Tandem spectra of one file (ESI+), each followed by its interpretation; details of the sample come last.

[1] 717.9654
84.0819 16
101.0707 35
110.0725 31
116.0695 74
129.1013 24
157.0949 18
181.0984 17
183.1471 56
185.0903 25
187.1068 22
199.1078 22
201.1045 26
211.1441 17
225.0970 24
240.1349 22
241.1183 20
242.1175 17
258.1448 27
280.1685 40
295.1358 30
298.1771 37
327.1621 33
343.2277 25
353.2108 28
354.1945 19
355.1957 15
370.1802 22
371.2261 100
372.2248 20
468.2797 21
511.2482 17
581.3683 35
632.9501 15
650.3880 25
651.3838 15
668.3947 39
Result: Low-mass fragments fit 101.0707 C4H9N2O+. Formula: undetermined. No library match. Elutes at 203 s.

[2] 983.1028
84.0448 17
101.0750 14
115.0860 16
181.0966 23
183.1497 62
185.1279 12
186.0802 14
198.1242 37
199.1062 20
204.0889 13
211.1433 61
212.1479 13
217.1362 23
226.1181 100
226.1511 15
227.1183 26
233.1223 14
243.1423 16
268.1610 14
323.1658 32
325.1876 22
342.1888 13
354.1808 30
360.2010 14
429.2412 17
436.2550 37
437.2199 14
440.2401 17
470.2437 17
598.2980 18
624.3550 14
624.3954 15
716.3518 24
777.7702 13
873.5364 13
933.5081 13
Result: Low-mass fragments fit 115.0860 C5H11N2O+, 84.0448 C4H6NO+. Often a marker: 84.0448 (glutamate or glutamine fragment); isomers are possible. Formula: undetermined. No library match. Elutes at 298 s.

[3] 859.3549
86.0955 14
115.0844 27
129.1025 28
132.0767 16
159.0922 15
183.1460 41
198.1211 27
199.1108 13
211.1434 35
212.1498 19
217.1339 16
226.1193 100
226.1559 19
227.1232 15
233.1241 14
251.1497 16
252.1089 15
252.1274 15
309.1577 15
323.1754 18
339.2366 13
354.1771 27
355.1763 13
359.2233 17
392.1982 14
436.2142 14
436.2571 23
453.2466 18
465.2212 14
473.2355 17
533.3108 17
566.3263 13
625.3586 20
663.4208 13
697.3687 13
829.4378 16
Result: Low-mass fragments fit 159.0922 C10H11N2+, 129.1025 C6H13N2O+. Formula: undetermined. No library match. Elutes at 299 s.

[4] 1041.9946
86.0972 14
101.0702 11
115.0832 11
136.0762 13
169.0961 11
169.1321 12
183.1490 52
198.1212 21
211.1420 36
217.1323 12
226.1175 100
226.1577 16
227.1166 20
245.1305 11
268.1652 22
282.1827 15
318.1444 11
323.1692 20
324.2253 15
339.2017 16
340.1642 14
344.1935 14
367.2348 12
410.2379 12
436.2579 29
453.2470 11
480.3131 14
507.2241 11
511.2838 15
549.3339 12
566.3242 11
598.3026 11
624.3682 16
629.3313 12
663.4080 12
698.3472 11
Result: Low-mass fragments fit 136.0762 C8H10NO+, 101.0702 C4H9N2O+, 86.0972 C5H12N+. Formula: undetermined. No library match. Elutes at 300 s.

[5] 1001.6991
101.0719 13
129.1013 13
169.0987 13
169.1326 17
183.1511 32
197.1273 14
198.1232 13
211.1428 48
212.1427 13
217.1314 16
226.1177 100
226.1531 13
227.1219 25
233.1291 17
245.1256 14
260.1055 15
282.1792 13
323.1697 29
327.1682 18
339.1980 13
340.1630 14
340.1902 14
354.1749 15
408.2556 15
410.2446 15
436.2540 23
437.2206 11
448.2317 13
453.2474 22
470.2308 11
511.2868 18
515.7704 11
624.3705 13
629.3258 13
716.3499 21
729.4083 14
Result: Formula: undetermined. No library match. Elutes at 300 s.

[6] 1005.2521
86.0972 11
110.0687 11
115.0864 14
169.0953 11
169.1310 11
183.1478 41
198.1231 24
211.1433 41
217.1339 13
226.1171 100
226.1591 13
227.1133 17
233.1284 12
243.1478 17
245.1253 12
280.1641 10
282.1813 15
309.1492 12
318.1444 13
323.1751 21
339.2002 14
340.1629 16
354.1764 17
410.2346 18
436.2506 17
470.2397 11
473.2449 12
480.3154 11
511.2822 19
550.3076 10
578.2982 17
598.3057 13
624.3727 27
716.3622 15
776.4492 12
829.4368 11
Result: Low-mass fragments fit 115.0864 C5H11N2O+, 86.0972 C5H12N+. Formula: undetermined. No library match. Elutes at 303 s.

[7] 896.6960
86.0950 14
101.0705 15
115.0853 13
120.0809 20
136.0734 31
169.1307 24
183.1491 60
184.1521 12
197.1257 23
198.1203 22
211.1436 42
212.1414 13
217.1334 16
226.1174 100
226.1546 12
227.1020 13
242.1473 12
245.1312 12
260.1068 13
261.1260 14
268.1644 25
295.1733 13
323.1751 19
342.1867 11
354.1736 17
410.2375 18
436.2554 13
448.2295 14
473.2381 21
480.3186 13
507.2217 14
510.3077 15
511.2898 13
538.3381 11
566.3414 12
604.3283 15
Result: Low-mass fragments fit 120.0809 C8H10N+, 101.0705 C4H9N2O+. Often a marker: 120.0809 (phenylalanine immonium); isomers are possible. Formula: undetermined. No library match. Elutes at 303 s.

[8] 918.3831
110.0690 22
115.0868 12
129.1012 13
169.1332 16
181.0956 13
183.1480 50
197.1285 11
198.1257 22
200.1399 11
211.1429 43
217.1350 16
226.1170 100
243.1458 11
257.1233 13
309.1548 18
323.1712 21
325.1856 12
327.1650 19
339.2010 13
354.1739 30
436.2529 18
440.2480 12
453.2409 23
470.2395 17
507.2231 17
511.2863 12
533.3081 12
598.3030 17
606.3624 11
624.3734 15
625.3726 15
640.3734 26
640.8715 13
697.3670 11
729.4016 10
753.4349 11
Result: Low-mass fragments fit 115.0868 C5H11N2O+. Formula: undetermined. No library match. Elutes at 305 s.

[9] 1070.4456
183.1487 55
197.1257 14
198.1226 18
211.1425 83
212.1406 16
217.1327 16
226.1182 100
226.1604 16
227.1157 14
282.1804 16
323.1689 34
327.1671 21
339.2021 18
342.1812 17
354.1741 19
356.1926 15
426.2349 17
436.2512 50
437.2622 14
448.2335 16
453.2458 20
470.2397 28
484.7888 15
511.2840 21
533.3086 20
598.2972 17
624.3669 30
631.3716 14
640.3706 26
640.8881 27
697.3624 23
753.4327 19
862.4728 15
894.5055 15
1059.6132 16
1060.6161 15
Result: Formula: undetermined. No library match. Elutes at 306 s.

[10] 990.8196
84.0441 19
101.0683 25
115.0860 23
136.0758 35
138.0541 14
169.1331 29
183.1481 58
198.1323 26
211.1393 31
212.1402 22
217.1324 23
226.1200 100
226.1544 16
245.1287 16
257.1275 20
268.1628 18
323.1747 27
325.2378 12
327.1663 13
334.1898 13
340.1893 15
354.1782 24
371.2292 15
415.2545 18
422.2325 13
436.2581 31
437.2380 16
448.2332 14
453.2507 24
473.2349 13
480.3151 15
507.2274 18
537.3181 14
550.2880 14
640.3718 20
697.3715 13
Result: Low-mass fragments fit 136.0758 C8H10NO+, 115.0860 C5H11N2O+, 84.0441 C4H6NO+. Often a marker: 136.0758 (tyrosine immonium), 84.0441 (glutamate or glutamine fragment); isomers are possible. Formula: undetermined. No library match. Elutes at 313 s.

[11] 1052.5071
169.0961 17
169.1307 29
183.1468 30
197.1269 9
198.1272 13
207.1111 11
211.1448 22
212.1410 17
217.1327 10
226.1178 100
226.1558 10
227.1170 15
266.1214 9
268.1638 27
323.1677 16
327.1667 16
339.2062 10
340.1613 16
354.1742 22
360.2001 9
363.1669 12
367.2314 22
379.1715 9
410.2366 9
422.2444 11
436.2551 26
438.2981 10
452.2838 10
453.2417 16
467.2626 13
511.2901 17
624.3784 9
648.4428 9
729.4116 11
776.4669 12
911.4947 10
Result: Formula: undetermined. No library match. Elutes at 318 s.

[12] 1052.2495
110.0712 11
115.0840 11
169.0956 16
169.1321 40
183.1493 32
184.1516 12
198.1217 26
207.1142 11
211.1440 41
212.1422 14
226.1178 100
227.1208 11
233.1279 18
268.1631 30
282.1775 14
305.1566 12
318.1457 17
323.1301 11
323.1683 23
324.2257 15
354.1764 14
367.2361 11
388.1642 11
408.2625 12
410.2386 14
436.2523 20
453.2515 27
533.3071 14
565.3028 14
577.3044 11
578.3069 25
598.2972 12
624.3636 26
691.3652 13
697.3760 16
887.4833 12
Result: Low-mass fragments fit 110.0712 C5H8N3+. Formula: undetermined. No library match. Elutes at 319 s.

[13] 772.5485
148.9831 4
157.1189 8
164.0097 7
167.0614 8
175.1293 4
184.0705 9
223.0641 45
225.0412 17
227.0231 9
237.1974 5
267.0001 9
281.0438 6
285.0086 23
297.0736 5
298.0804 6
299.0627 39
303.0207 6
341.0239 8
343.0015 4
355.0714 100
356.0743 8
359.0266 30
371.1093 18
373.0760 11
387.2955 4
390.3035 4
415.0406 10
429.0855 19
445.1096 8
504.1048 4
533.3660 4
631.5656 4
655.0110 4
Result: Likely siloxane background ion. Estimated probability 0.95. Elutes at 598 s.

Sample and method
Species: Homo sapiens
MS platform: maXis
Study design: Untargeted LC-MS/MS metabolomics of human breast milk samples from healthy donors, extracted with methanol-water and run in plates alongside solvent blanks. The deposit is a sample collection without an intervention or group comparison.
Run details: method: positive ESI, C18 RP-UPLC, maXis Impact, 10 uL injection; extract: methanol-water (4:1); material: breast milk; clinical group: healthy
Accession: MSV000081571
